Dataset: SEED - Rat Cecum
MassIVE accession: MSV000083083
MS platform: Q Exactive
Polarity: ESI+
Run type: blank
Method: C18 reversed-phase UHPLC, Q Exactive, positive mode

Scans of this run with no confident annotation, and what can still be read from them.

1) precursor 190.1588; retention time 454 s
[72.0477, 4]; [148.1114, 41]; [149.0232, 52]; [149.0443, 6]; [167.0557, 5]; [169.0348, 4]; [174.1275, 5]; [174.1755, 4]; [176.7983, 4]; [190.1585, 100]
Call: The ion is C13H20N+. A better scan would help confirm this.

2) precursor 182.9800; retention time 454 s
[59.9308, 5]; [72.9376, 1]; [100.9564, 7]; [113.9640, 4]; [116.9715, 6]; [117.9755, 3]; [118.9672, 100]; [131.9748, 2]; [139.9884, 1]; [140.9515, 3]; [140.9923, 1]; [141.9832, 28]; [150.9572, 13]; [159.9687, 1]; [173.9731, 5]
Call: Reads as inorganic or metal-containing ion. Estimated probability 0.80.

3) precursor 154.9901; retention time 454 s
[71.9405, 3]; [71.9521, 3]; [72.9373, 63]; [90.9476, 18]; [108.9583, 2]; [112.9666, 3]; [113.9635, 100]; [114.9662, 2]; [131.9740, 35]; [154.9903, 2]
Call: Reads as inorganic or metal-containing ion. Estimated probability 0.80.

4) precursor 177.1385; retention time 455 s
[53.9972, 2]; [58.0653, 2] (C3H8N+ (loss of C8H9N)); [60.0811, 2] (C3H10N+ (loss of C8H7N)); [75.0818, 1]; [88.0213, 2]; [91.0542, 3] (C7H7+ (loss of C4H10N2)); [108.9299, 2]; [119.0487, 8]; [134.0960, 36] (C9H12N+ (loss of C2H5N)); [136.1122, 3] (C9H14N+ (loss of C2H3N)); [177.1378, 100] (C11H17N2+ (precursor))
Call: Likely formula C11H16N2 ([M+H]+, ion C11H17N2+). Estimated probability 0.88.
Ranked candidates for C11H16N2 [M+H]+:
- 1-(3-Methylphenyl)piperazine, Cc1cccc(N2CCNCC2)c1 0.20
- 1-(4-methylphenyl)piperazine, Cc1ccc(N2CCNCC2)cc1 0.05
- Ortho-Methylphenylpiperazine, Cc1ccccc1N1CCNCC1 0.03
- 1-methyl-3-phenylpiperazine, CN1CCNC(c2ccccc2)C1 0.03
- not listed 0.69

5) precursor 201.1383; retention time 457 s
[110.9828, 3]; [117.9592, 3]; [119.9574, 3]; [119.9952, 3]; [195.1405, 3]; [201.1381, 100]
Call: Best ion formula, uncertain: C13H17N2+. A better scan would help confirm this.

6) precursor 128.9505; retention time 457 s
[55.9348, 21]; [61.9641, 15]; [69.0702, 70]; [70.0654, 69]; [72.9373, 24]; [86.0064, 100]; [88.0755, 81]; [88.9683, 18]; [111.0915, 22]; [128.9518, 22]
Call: Likely iron adduct ion: FeC2H3NO2+. A better scan would help confirm this. Estimated probability 0.95.

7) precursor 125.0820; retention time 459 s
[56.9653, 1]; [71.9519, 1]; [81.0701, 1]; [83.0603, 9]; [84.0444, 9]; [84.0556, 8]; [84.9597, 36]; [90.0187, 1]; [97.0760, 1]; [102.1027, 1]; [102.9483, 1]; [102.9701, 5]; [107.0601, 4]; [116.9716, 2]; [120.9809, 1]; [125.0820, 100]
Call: Likely formula C5H8N4 ([M+H]+, ion C5H9N4+).

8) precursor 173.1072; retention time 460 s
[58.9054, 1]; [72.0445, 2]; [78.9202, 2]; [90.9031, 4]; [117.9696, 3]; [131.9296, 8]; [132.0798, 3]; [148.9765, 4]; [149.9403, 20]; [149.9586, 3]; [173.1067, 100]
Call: Reads as inorganic or metal-containing ion. Estimated probability 0.80.

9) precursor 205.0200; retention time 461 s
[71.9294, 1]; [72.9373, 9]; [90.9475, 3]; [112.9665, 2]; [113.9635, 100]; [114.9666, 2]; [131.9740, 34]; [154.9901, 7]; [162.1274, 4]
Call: Reads as inorganic or metal-containing ion. Estimated probability 0.80.

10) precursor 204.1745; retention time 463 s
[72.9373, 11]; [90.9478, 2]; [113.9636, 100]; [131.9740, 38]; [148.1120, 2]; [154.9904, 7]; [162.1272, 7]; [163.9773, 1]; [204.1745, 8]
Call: The ion is C14H22N+. Another ion of the same compound would help confirm this. Some main peaks are unassigned, so the spectrum may be mixed.

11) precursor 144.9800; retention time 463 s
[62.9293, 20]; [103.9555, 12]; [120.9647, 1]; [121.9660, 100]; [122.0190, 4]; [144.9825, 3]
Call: Reads as inorganic or metal-containing ion. Estimated probability 0.80.

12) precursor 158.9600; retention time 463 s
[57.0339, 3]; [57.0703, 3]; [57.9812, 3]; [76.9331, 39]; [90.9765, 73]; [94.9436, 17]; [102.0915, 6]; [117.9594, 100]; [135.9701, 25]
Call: Reads as inorganic or metal-containing ion. Estimated probability 0.80.

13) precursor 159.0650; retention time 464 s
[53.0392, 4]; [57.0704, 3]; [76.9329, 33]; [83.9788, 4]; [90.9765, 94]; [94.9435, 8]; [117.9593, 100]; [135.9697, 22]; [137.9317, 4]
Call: Reads as inorganic or metal-containing ion. Estimated probability 0.80.

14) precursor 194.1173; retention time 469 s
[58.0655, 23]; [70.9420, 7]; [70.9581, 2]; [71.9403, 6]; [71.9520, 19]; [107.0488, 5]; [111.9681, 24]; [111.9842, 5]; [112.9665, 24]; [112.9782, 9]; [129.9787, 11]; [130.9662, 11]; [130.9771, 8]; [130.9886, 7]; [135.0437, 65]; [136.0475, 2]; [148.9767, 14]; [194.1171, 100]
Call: Likely formula C11H16NO2 ([M]+, ion C11H16NO2+).

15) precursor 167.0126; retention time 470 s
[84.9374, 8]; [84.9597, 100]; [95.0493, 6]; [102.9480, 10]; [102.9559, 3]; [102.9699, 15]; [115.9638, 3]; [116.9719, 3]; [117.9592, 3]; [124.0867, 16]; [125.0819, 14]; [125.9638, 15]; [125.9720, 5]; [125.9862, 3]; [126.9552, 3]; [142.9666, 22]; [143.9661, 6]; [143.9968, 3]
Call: Reads as inorganic or metal-containing ion. Estimated probability 0.80.

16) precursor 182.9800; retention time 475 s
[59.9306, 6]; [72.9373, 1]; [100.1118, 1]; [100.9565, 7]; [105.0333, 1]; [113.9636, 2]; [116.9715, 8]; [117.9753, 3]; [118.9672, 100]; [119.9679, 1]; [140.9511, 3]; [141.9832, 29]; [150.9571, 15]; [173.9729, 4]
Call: Reads as inorganic or metal-containing ion. Estimated probability 0.80.

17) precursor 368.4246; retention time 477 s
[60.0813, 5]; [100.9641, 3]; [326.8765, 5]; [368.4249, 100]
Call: Likely formula C25H54N ([M]+, ion C25H54N+).

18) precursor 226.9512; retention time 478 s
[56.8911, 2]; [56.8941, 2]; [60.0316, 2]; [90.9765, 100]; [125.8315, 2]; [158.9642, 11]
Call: Reads as inorganic or metal-containing ion. Estimated probability 0.65.

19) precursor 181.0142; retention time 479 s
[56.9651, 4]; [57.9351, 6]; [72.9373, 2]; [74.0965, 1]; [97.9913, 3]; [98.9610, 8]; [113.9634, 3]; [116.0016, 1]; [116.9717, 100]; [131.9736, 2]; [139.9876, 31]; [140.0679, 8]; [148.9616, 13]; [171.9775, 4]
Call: Reads as inorganic or metal-containing ion. Estimated probability 0.80.

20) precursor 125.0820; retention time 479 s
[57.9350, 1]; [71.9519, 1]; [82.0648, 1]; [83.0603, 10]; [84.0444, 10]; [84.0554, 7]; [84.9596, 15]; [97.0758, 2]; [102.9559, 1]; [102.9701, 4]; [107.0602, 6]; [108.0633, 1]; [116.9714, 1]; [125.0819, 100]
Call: Best ion formula, uncertain: C5H9N4+.

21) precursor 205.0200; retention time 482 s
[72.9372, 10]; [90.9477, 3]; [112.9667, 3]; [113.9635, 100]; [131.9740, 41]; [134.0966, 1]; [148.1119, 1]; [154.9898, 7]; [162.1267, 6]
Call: Reads as inorganic or metal-containing ion. Estimated probability 0.80.

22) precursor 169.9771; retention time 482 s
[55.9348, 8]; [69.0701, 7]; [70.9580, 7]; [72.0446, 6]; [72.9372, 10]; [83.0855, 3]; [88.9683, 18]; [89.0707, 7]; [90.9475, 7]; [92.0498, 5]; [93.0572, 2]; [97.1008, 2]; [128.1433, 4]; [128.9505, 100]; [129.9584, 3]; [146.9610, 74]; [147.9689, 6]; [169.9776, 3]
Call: Reads as inorganic or metal-containing ion. Estimated probability 0.80.

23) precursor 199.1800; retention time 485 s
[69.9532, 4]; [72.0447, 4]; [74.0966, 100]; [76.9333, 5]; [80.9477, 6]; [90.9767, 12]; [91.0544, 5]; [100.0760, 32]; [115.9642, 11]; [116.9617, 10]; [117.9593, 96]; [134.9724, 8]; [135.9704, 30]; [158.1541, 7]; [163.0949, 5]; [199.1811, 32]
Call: Likely formula C11H22N2O ([M+H]+, ion C11H23N2O+).

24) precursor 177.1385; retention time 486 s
[52.9351, 1]; [58.0654, 2] (C3H8N+ (loss of C8H9N)); [91.0540, 2] (C7H7+ (loss of C4H10N2)); [111.9677, 2]; [119.0486, 10]; [119.9700, 1]; [128.1696, 2]; [134.0961, 32] (C9H12N+ (loss of C2H5N)); [135.0992, 2]; [136.0866, 2]; [136.1113, 2] (C9H14N+ (loss of C2H3N)); [153.9358, 6]; [177.1378, 100] (C11H17N2+ (precursor))
Call: Likely formula C11H16N2 ([M+H]+, ion C11H17N2+). Estimated probability 0.88.
Ranked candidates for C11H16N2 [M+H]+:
- 1-(3-Methylphenyl)piperazine, Cc1cccc(N2CCNCC2)c1 0.20
- 1-(4-methylphenyl)piperazine, Cc1ccc(N2CCNCC2)cc1 0.05
- Ortho-Methylphenylpiperazine, Cc1ccccc1N1CCNCC1 0.03
- 1-methyl-3-phenylpiperazine, CN1CCNC(c2ccccc2)C1 0.03
- not listed 0.69

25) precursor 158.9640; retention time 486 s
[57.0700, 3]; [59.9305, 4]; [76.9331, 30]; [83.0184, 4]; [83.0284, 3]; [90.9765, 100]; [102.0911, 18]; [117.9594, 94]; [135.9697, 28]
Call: Reads as inorganic or metal-containing ion. Estimated probability 0.80.
